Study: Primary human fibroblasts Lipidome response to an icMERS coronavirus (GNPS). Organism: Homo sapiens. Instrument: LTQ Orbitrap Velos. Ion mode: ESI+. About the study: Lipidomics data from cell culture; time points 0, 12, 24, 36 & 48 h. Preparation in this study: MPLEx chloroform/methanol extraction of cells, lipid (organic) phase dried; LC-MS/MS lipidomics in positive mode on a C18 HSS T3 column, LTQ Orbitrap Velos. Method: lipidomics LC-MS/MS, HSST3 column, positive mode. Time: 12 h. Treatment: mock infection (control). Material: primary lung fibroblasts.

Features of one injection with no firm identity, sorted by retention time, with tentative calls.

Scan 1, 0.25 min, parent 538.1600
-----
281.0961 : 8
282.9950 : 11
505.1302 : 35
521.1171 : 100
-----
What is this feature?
Candidate ion formulas, none certain: C25H27F3N3O5S+ (score 0.56, explains 82%). The first would be C25H26F3N3O5S as [M+H]+. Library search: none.

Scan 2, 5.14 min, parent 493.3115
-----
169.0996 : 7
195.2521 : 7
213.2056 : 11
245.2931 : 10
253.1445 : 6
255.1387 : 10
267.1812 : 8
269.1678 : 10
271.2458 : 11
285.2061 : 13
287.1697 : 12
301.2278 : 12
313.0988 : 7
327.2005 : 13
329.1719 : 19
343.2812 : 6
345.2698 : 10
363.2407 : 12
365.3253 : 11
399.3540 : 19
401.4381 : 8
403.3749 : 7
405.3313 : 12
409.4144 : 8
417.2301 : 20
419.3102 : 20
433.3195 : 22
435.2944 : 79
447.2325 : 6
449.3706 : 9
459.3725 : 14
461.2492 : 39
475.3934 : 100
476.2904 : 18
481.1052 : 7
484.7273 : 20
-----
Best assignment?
Mass differences fit C2H2O3 to 419.3102. No confident formula. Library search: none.

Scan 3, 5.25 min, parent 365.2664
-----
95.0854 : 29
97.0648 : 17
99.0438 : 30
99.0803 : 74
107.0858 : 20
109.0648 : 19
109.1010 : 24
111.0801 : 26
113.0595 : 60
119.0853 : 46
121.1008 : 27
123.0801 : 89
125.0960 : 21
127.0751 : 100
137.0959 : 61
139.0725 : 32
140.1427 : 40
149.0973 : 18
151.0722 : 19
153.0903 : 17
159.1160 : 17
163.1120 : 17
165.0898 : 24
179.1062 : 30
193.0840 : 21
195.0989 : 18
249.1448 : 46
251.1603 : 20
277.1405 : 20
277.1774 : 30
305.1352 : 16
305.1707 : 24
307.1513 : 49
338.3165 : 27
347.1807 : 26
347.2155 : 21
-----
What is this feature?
Low-mass fragments fit 140.1427 C9H18N+, 121.1008 C9H13+, 119.0853 C9H11+, 109.1010 C8H13+, 107.0858 C8H11+, 95.0854 C7H11+. No confident formula. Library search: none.

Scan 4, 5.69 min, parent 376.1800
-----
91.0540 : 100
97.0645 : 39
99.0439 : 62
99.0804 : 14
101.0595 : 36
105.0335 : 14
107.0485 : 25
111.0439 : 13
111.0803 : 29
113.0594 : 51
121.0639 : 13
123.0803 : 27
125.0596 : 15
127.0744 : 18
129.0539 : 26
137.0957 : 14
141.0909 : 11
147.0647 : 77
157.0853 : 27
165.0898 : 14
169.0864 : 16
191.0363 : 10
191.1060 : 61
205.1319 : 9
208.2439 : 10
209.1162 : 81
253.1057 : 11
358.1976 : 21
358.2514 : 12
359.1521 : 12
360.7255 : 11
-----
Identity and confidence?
Mass differences fit NH3 to 359.1521. Low-mass fragments fit 91.0540 C7H7+. Often a marker: 91.0540 (benzyl or tropylium); isomers are possible. Candidate ion formulas, none certain: C13H30NO11+ (score 0.34, explains 96%). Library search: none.

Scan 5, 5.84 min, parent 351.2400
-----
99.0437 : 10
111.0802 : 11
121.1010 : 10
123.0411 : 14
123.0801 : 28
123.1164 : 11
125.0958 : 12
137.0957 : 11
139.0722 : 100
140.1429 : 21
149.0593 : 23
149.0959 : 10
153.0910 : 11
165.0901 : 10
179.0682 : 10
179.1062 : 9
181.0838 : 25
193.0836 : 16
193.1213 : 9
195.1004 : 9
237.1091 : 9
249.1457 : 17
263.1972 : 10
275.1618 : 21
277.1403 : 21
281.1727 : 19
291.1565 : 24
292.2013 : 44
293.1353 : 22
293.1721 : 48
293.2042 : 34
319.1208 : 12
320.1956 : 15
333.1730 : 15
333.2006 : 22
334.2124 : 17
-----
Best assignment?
Mass differences fit NH3 to 334.2124. Low-mass fragments fit 140.1429 C9H18N+, 123.1164 C9H15+, 121.1010 C9H13+. No confident formula. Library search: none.

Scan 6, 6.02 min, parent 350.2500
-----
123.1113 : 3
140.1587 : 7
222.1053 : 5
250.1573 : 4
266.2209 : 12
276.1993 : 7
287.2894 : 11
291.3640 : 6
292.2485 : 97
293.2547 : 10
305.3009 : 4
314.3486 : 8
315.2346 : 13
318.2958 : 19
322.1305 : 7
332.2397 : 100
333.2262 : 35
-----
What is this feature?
Mass differences fit H2O to 332.2397. Candidate ion formulas, none certain: C17H36NO6+ (score 0.69, explains 40%). If C17H36NO6+: fragment formulas: 333.2262 C17H33O6+, 332.2397 C17H34NO5+, 292.2485 C15H34NO4+. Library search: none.

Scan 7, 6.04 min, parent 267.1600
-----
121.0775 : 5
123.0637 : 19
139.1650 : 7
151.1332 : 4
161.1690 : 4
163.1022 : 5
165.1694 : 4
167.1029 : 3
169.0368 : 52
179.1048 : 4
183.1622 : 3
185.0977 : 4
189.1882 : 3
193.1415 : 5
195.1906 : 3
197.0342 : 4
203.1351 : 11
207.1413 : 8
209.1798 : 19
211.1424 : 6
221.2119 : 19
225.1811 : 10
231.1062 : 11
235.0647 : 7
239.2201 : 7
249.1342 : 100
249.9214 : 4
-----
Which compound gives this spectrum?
Ion formula C15H23O4+; adduct and structure open. A better scan would help confirm this. Some main peaks are unassigned, so the spectrum may be mixed.

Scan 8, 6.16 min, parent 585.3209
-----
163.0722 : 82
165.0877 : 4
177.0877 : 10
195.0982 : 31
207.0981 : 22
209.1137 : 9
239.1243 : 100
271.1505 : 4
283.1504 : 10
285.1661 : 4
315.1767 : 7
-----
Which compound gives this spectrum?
Candidate ion formulas, none certain: C28H50NaO11+ (score 0.22, explains 100%). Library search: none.
